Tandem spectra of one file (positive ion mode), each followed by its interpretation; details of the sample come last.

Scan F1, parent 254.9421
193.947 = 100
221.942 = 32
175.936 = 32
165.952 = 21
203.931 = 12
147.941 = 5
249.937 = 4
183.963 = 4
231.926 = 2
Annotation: Reads as inorganic or metal-containing ion. Estimated probability 0.80. Retention time: 90 s.

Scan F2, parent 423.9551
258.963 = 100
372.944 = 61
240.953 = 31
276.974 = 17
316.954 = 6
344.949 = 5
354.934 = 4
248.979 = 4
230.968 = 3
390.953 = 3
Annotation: Reads as inorganic or metal-containing ion. Estimated probability 0.80. Retention time: 91 s.

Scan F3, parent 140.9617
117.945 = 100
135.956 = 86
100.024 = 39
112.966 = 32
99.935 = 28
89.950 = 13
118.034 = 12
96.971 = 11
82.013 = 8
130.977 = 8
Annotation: Reads as inorganic or metal-containing ion. Estimated probability 0.80. Retention time: 91 s.

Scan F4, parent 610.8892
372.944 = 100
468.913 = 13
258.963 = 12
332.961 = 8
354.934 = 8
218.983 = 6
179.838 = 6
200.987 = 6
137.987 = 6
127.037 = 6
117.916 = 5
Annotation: Reads as inorganic or metal-containing ion. Estimated probability 0.80. Retention time: 91 s.

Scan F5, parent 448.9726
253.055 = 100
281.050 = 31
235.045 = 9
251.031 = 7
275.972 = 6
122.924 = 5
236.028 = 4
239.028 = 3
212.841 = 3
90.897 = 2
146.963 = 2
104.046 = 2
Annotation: Reads as siloxane background ion. Estimated probability 0.95. Retention time: 94 s.

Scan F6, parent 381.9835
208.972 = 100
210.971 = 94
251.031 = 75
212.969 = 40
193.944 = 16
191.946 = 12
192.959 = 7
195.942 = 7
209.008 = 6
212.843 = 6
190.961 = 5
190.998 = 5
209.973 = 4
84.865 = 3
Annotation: Reads as inorganic or metal-containing ion. Estimated probability 0.80. Retention time: 99 s.

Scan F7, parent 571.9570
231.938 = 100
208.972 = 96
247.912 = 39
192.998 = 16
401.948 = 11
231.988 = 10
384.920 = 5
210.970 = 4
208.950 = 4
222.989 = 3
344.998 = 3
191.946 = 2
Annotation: Reads as inorganic or metal-containing ion. Estimated probability 0.65. Retention time: 100 s.

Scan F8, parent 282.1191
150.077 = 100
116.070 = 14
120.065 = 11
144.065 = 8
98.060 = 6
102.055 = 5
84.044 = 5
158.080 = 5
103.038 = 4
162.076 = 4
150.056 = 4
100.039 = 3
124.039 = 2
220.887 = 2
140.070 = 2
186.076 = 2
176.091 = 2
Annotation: Mass differences fit C5H8O4 to 150.077, C6H10O5 to 120.065. By mass alone: 150.077 C6H8N5+, 120.065 C4H10NO3+, 116.070 C5H10NO2+, 102.055 C4H8NO2+, 98.060 C5H8NO+. Ranked ion formulas (unconfirmed): C11H16N5O4+, score 0.15. Retention time: 108 s.

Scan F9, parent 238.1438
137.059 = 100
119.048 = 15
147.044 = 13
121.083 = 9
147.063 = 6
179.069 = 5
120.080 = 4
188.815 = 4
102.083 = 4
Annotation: C13H20NO3+; most likely C13H20NO3 as [M]+. No structure assigned. Estimated probability 0.85. Retention time: 117 s.
Possible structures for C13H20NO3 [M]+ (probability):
0.22 COC(=O)C(Cc1ccc(O)cc1)[N+](C)(C)C (in silico)
0.78 none of these

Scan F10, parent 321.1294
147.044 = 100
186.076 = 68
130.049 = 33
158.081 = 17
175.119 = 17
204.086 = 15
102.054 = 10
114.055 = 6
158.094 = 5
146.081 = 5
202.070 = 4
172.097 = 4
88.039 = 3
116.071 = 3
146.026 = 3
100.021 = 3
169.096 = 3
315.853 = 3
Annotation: C12H21N2O8+; most likely C12H20N2O8 as [M+H]+. No structure assigned. Estimated probability 0.89. Retention time: 123 s.
Possible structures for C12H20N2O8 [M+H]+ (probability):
0.13 3-epi-3-hydroxy-2'-deoxymugineic acid, O=C(O)C(O)CCNC(CCN1CC(O)C1C(=O)O)C(=O)O
0.87 none of these

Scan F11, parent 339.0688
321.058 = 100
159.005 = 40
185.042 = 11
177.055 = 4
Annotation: Mass differences fit H2O to 321.058, C6H12O6 to 159.005. C13H16NaO9+; most likely C13H16O9 as [M+Na]+. No structure assigned. Retention time: 124 s.

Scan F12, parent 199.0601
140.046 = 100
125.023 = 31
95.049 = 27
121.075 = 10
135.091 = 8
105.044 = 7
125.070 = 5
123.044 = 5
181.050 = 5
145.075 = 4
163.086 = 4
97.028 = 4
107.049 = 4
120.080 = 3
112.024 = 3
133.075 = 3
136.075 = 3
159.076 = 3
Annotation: [M+H]+ of C9H10O5, probably Syringic acid, COc1cc(C(=O)O)cc(OC)c1O. This scan alone may not settle the call. Estimated probability 0.76. Retention time: 126 s.
Possible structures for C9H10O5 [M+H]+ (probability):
0.76 Syringic acid, COc1cc(C(=O)O)cc(OC)c1O
0.24 none of these

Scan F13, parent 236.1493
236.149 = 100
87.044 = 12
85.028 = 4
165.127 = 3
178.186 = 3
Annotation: Ion formula probably C10H22NO5+. Estimated probability 0.71. Retention time: 149 s.

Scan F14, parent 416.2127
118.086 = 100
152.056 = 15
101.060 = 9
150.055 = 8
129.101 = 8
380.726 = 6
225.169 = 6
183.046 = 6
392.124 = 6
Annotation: By mass alone: 129.101 C6H13N2O+, 118.086 C5H12NO2+, 101.060 C5H9O2+. Retention time: 160 s.

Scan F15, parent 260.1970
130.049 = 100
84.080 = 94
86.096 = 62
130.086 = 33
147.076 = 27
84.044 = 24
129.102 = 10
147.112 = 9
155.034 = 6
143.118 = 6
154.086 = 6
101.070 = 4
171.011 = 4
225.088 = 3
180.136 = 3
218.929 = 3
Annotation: [M+H]+ of C12H25N3O3; probably H-Lys-Leu-OH, CC(C)CC(NC(=O)C(N)CCCCN)C(=O)O or a near isomer. Likely class: Carboxylic acids and derivatives. Estimated probability 0.74. Retention time: 160 s.
Possible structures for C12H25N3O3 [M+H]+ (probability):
0.09 Lysyl-Isoleucine, CCC(C)C(NC(=O)C(N)CCCCN)C(=O)O
0.05 isoleucyl-lysine, CCC(C)C(N)C(=O)NC(CCCCN)C(=O)O
0.05 H-Lys-Leu-OH, CC(C)CC(NC(=O)C(N)CCCCN)C(=O)O
0.03 6-amino-2-(2-aminohexanoylamino)hexanoic acid, CCCCC(N)C(=O)NC(CCCCN)C(=O)O
0.78 none of these

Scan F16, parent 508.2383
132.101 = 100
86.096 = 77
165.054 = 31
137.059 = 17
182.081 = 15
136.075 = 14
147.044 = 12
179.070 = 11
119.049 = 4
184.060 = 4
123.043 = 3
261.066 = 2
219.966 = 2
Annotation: By mass alone: 137.059 C8H9O2+, 136.075 C8H10NO+, 132.101 C6H14NO2+, 86.096 C5H12N+. Retention time: 161 s.

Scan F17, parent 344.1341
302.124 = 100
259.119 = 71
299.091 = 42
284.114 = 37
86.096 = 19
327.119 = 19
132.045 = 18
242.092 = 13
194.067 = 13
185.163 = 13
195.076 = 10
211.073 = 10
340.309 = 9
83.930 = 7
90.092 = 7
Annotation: Ion formula C15H22NO8+; adduct and structure open. This scan alone may not settle the call. Retention time: 173 s.

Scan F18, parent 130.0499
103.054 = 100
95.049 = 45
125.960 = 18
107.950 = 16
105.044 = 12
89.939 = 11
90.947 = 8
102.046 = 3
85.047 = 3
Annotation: Ion formula probably C5H8NO3+. Much of the strong signal is not assigned to this ion. Retention time: 209 s.

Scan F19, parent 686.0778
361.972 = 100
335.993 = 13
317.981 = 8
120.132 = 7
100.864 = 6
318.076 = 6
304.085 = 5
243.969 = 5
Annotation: Reads as inorganic or metal-containing ion. Estimated probability 0.65. Retention time: 230 s.

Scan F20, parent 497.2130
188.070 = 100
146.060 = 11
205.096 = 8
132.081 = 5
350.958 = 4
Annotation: Ranked ion formulas (unconfirmed): C23H33N2O10+, score 0.44. Retention time: 242 s.

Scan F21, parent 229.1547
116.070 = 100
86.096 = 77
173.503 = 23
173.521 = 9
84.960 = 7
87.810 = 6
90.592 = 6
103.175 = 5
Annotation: C11H21N2O3+; most likely C11H20N2O3 as [M+H]+. No structure assigned. Estimated probability 0.89. Retention time: 266 s.
Possible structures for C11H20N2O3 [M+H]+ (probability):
0.40 H-Ile-Pro-OH, CCC(C)C(N)C(=O)N1CCCC1C(=O)O
0.12 Leucylproline, CC(C)CC(N)C(=O)N1CCCC1C(=O)O
0.48 none of these

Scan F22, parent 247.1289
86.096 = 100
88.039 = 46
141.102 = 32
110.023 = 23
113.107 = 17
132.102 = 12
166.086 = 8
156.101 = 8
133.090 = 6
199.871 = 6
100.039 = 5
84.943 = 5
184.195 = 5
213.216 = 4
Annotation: Tentatively aspartylleucine, CC(C)CC(NC(=O)C(N)CC(=O)O)C(=O)O or a related isomer (C10H18N2O5, [M+H]+). Likely class: Carboxylic acids and derivatives. Estimated probability 0.62. Retention time: 283 s.
Possible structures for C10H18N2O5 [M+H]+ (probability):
0.62 aspartylleucine, CC(C)CC(NC(=O)C(N)CC(=O)O)C(=O)O
0.08 Asp-Ile, CCC(C)C(NC(=O)C(N)CC(=O)O)C(=O)O
0.30 none of these

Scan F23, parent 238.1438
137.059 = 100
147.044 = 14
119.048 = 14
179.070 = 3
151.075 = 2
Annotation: Main product ions: 137.059 C8H9O2+, 119.048 C8H7O+. C13H20NO3+; most likely C13H20NO3 as [M]+. No structure assigned. Estimated probability 0.86. Retention time: 288 s.
Possible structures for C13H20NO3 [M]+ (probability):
0.22 COC(=O)C(Cc1ccc(O)cc1)[N+](C)(C)C (in silico)
0.78 none of these

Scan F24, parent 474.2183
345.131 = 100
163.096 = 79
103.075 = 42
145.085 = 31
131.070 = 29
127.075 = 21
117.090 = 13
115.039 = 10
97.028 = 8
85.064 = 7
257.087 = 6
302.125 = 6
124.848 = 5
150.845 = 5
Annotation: C18H36NO13+; most likely C18H32O13 as [M+NH4]+. No structure assigned. Estimated probability 0.97. Retention time: 307 s.

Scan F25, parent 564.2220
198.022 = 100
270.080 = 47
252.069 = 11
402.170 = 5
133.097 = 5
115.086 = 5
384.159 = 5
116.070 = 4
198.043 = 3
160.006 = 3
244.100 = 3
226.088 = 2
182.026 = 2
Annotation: By mass alone: 133.097 C5H13N2O2+, 115.086 C5H11N2O+. Retention time: 325 s.

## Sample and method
Organism or sample type: Sorghum bicolor
Mass spectrometer: Orbitrap Fusion
Study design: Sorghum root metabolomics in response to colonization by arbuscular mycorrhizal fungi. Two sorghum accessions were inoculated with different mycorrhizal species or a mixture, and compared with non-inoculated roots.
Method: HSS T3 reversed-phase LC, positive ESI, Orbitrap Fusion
Material: root
Strain: accession PI29
Study: Sorghum Root Metabolomics
